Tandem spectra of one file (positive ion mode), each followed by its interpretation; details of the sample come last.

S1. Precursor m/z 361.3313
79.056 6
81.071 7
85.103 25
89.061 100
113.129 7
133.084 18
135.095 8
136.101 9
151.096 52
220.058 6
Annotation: Ion formula probably C21H45O4+. This scan alone may not settle the call. RT 386 s.

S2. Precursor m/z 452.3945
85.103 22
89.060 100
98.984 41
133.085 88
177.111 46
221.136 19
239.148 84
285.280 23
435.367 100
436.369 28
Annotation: Tentatively CCCCCCCCCCCCCCOCCOCCOCCOCCOCCO or a related isomer (C24H50O6, [M+NH4]+). Confidence 0.51. RT 352 s.
Peak assignments: 435.367 C24H51O6+ loss of NH3 | 239.148 C10H23O6+
Ranked candidates for C24H50O6 [M+NH4]+: CCCCCCCCCCCCCCOCCOCCOCCOCCOCCO: 40% | none of these: 60%

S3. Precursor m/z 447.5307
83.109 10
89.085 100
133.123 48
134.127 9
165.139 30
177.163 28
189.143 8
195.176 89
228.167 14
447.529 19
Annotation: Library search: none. No confident formula. Low-mass fragments fit 165.139 C10H17N2+, 133.123 C7H17O2+. RT 445 s.

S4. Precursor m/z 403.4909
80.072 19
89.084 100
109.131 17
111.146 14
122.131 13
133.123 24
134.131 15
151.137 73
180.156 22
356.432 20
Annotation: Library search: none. No confident formula. Low-mass fragments fit 133.123 C7H17O2+. RT 452 s.

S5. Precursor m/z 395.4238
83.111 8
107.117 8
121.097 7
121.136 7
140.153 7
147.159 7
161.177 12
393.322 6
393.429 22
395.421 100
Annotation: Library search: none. No confident formula. Low-mass fragments fit 161.177 C7H21N4+, 147.159 C6H19N4+. RT 434 s.

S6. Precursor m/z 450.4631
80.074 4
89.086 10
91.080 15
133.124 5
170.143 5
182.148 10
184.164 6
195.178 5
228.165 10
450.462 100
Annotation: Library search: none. No confident formula. RT 446 s.

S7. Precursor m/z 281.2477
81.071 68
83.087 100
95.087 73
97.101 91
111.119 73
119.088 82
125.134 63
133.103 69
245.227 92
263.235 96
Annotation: C18H33O2+; most likely C18H32O2 as [M+H]+. No structure assigned. RT 372 s.

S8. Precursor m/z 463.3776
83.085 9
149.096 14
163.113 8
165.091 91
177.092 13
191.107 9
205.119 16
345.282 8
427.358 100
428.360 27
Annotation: Tentatively Cc1c(C)c2c(c(C)c1O)CCC(C)(CCCC(C)CCCC(C)(O)CCCC(C)(C)O)O2 or a related isomer (C29H50O4, [M+H]+). Class: Prenol lipids. Confidence 0.51. RT 370 s.
Peak assignments: 427.358 C29H47O2+ loss of 2 H2O | 191.107 C12H15O2+ | 177.092 C11H13O2+ | 165.091 C10H13O2+ | 149.096 C10H13O+ | 83.085 C6H11+
Ranked candidates for C29H50O4 [M+H]+: Cc1c(C)c2c(c(C)c1O)CCC(C)(CCCC(C)CCCC(C)(O)CCCC(C)(C)O)O2: 37% | CC1=C(C)C(=O)C(CCC(C)(O)CCCC(C)CCCC(C)CCCC(C)(C)O)=C(C)C1=O: 10% | Cc1c(C)c2c(c(C)c1O)CCC(C)(CCCC(C)CC(O)CC(C)CCCC(C)(C)O)O2: 9% | Cc1c(C)c2c(c(C)c1O)CC(O)C(C)(CCCC(C)CCCC(C)CCCC(C)CO)O2 (in silico): 4% | none of these: 40%

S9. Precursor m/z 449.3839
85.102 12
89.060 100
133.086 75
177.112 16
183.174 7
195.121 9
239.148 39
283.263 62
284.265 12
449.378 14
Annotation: Tentatively CCCCCCCCCCCCCCCOCCOCCOCCOCCOCCO or a related isomer (C25H52O6, [M+H]+). Class: Organooxygen compounds. Confidence 0.52. RT 373 s.
Peak assignments: 449.378 C25H53O6+ precursor | 239.148 C10H23O6+ | 195.121 C8H19O5+ | 183.174 C12H23O+ | 85.102 C6H13+
Ranked candidates for C25H52O6 [M+H]+: CCCCCCCCCCCCCCCOCCOCCOCCOCCOCCO: 40% | none of these: 60%

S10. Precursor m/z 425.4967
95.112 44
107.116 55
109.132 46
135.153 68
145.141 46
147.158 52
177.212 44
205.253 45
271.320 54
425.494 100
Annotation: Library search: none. No confident formula. RT 438 s.

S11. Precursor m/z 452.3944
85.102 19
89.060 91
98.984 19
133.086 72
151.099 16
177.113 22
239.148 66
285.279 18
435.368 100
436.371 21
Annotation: C24H54NO6+; most likely C24H50O6 as [M+NH4]+. No structure assigned. Class: Organooxygen compounds. Confidence 0.83. RT 350 s.
Peak assignments: 435.368 C24H51O6+ loss of NH3 | 239.148 C10H23O6+ | 85.102 C6H13+
Ranked candidates for C24H50O6 [M+NH4]+: CCCCCCCCCCCCCCOCCOCCOCCOCCOCCO: 43% | CCCCCCCCOCCOCCOCCOCCOCCOCCCCCC: 8% | none of these: 49%

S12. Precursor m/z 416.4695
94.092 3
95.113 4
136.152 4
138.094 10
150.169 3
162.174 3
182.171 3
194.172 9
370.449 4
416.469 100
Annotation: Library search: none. No confident formula. RT 455 s.

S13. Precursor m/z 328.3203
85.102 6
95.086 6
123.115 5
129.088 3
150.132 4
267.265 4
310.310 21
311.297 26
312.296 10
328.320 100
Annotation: Tentatively NAE 18:0, CCCCCCCCCCCCCCCCCC(=O)NCCO or a related isomer (C20H41NO2, [M+H]+). Confidence 0.58. RT 375 s.
Peak assignments: 328.320 C20H42NO2+ precursor | 311.297 C20H39O2+ loss of NH3 | 310.310 C20H40NO+ loss of H2O | 95.086 C7H11+ | 85.102 C6H13+
Ranked candidates for C20H41NO2 [M+H]+: NAE 18:0, CCCCCCCCCCCCCCCCCC(=O)NCCO: 58% | none of these: 42%

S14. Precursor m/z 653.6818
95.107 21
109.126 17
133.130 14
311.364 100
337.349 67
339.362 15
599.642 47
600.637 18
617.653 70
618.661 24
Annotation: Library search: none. No confident formula. RT 427 s.

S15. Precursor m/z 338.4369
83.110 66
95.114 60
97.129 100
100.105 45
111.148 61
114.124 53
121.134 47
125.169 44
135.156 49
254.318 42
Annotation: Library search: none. No confident formula. RT 450 s.

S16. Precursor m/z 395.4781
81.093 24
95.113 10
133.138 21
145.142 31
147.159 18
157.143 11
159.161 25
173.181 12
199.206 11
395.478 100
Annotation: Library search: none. No confident formula. Low-mass fragments fit 159.161 C7H19N4+. RT 451 s.

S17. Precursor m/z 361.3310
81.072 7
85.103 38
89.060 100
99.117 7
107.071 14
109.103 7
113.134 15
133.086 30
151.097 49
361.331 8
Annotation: Tentatively 2-[2-(2-pentadecoxyethoxy)ethoxy]ethanol, CCCCCCCCCCCCCCCOCCOCCOCCO or a related isomer (C21H44O4, [M+H]+). Class: Organooxygen compounds. This scan alone may not settle the call. Confidence 0.60. RT 385 s.
Peak assignments: 361.331 C21H45O4+ precursor | 151.097 C6H15O4+ | 107.071 C4H11O3+ | 99.117 C7H15+
Ranked candidates for C21H44O4 [M+H]+: 2-[2-(2-pentadecoxyethoxy)ethoxy]ethanol, CCCCCCCCCCCCCCCOCCOCCOCCO: 60% | none of these: 40%

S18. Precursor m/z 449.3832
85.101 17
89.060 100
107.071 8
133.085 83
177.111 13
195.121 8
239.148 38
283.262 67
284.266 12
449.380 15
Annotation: Tentatively CCCCCCCCCCCCCCCOCCOCCOCCOCCOCCO or a related isomer (C25H52O6, [M+H]+). Class: Organooxygen compounds. Confidence 0.52. RT 374 s.
Peak assignments: 449.380 C25H53O6+ precursor | 239.148 C10H23O6+ | 195.121 C8H19O5+ | 107.071 C4H11O3+ | 85.101 C6H13+
Ranked candidates for C25H52O6 [M+H]+: CCCCCCCCCCCCCCCOCCOCCOCCOCCOCCO: 40% | none of these: 60%

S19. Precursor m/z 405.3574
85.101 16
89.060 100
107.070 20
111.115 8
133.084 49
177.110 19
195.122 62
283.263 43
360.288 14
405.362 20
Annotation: Tentatively 2-[2-[2-(2-pentadecoxyethoxy)ethoxy]ethoxy]ethanol, CCCCCCCCCCCCCCCOCCOCCOCCOCCO or a related isomer (C23H48O5, [M+H]+). Class: Organooxygen compounds. Confidence 0.65. RT 380 s.
Peak assignments: 195.122 C8H19O5+ | 107.070 C4H11O3+ | 85.101 C6H13+
Ranked candidates for C23H48O5 [M+H]+: 2-[2-[2-(2-pentadecoxyethoxy)ethoxy]ethoxy]ethanol, CCCCCCCCCCCCCCCOCCOCCOCCOCCO: 65% | none of these: 35%

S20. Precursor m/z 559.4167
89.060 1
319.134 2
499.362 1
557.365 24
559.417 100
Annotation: Composition C29H60NaO8+; not identified further. This ion alone may not settle the call. RT 367 s.

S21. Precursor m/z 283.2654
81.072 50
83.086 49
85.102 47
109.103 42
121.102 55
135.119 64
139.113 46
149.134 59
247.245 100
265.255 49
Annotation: Ion formula probably C18H35O2+. This scan alone may not settle the call. RT 405 s.

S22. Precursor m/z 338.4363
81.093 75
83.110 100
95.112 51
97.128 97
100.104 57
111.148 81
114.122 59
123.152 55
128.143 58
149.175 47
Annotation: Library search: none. No confident formula. Low-mass fragments fit 128.143 C8H18N+. RT 452 s.

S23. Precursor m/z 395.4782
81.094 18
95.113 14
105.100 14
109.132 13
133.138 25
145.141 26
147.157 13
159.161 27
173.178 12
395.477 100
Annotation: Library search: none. No confident formula. Low-mass fragments fit 159.161 C7H19N4+. RT 449 s.

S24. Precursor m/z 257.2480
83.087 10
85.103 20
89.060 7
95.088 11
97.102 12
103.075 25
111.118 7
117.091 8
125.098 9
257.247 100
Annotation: Composition C16H33O2+; not identified further. RT 397 s.

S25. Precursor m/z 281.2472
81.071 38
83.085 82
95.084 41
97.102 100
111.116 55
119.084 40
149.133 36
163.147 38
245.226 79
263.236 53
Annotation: C18H33O2+; most likely C18H32O2 as [M+H]+. No structure assigned. Class: Fatty Acyls. Confidence 0.81. RT 374 s.
Peak assignments: 263.236 C18H31O+ loss of H2O | 245.226 C18H29+ loss of 2 H2O | 163.147 C12H19+ | 149.133 C11H17+ | 119.084 C9H11+ | 111.116 C8H15+ | 97.102 C7H13+ | 83.085 C6H11+ | 81.071 C6H9+

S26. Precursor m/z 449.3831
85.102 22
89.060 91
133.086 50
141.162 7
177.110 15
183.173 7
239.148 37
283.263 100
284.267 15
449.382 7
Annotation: Composition C25H53O6+; not identified further. Class: Organooxygen compounds. Confidence 0.93. RT 374 s.
Peak assignments: 449.382 C25H53O6+ precursor | 239.148 C10H23O6+ | 85.102 C6H13+

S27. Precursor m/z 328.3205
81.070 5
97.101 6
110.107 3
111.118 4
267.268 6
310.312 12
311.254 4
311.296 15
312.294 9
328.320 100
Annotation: Tentatively NAE 18:0, CCCCCCCCCCCCCCCCCC(=O)NCCO or a related isomer (C20H41NO2, [M+H]+). RT 376 s.

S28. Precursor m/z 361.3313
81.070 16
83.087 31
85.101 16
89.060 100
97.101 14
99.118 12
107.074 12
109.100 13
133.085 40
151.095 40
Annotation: Tentatively 2-[2-(2-pentadecoxyethoxy)ethoxy]ethanol, CCCCCCCCCCCCCCCOCCOCCOCCO or a related isomer (C21H44O4, [M+H]+). Class: Organooxygen compounds. Confidence 0.69. RT 383 s.
Peak assignments: 151.095 C6H15O4+ | 97.101 C7H13+ | 85.101 C6H13+ | 81.070 C6H9+
Ranked candidates for C21H44O4 [M+H]+: 2-[2-(2-pentadecoxyethoxy)ethoxy]ethanol, CCCCCCCCCCCCCCCOCCOCCOCCO: 69% | none of these: 31%

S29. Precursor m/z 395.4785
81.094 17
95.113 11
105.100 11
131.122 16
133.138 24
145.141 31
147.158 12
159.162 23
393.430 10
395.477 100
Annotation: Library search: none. No confident formula. RT 450 s.

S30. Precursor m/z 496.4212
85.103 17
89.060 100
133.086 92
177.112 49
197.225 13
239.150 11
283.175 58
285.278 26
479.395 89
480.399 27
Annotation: Tentatively 3,6,9,12,15,18-Hexaoxadotriacontan-1-ol, CCCCCCCCCCCCCCOCCOCCOCCOCCOCCOCCO or a related isomer (C26H54O7, [M+NH4]+). Class: Organooxygen compounds. Confidence 0.65. RT 347 s.
Peak assignments: 479.395 C26H55O7+ loss of NH3 | 283.175 C12H27O7+ | 239.150 C10H23O6+ | 197.225 C14H29+
Ranked candidates for C26H54O7 [M+NH4]+: 3,6,9,12,15,18-Hexaoxadotriacontan-1-ol, CCCCCCCCCCCCCCOCCOCCOCCOCCOCCOCCO: 65% | none of these: 35%

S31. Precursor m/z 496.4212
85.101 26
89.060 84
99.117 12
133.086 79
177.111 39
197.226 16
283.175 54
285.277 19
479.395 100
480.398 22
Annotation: Tentatively 3,6,9,12,15,18-Hexaoxadotriacontan-1-ol, CCCCCCCCCCCCCCOCCOCCOCCOCCOCCOCCO or a related isomer (C26H54O7, [M+NH4]+). Class: Organooxygen compounds. Confidence 0.65. RT 346 s.
Peak assignments: 479.395 C26H55O7+ loss of NH3 | 283.175 C12H27O7+ | 197.226 C14H29+ | 99.117 C7H15+ | 85.101 C6H13+
Ranked candidates for C26H54O7 [M+NH4]+: 3,6,9,12,15,18-Hexaoxadotriacontan-1-ol, CCCCCCCCCCCCCCOCCOCCOCCOCCOCCOCCO: 65% | none of these: 35%

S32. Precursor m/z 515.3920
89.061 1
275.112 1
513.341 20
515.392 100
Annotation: Composition C27H56NaO7+; not identified further. This ion alone may not settle the call. RT 371 s.

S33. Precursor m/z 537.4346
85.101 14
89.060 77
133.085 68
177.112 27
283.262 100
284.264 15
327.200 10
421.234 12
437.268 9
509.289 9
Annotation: C29H61O8+; most likely C29H60O8 as [M+H]+. No structure assigned. This scan alone may not settle the call. Confidence 0.90. RT 366 s.
Peak assignments: 327.200 C14H31O8+ | 283.262 C18H35O2+ | 85.101 C6H13+
Ranked candidates for C29H60O8 [M+H]+: CCCCCCCCCCCCCCCOCCOCCOCCOCCOCCOCCOCCO: 30% | CC(C)CCCC(C)CCCC(C)CCOCCOCCOCCOCCOCCOCCOCCO: 3% | none of these: 67%

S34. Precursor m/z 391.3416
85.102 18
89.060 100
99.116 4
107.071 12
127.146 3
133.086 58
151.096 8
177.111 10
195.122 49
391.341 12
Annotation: [M+H]+ of C22H46O5; probably 2-[2-[2-(2-tetradecoxyethoxy)ethoxy]ethoxy]ethanol, CCCCCCCCCCCCCCOCCOCCOCCOCCO or a near isomer. Class: Organooxygen compounds. Confidence 0.70. RT 356 s.
Peak assignments: 391.341 C22H47O5+ precursor | 195.122 C8H19O5+ | 151.096 C6H15O4+ | 107.071 C4H11O3+ | 99.116 C7H15+ | 85.102 C6H13+
Ranked candidates for C22H46O5 [M+H]+: 2-[2-[2-(2-tetradecoxyethoxy)ethoxy]ethoxy]ethanol, CCCCCCCCCCCCCCOCCOCCOCCOCCO: 70% | none of these: 30%

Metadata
Species: Homo sapiens
MS platform: maXis
Study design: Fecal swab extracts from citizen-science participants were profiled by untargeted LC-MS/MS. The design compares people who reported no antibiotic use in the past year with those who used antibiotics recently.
Method: RP C18 LC-MS/MS positive, maXis qTOF
Material: feces (swab extract)
Extract: 90% ethanol
Data set: AMG 500 antibiotics 09222016
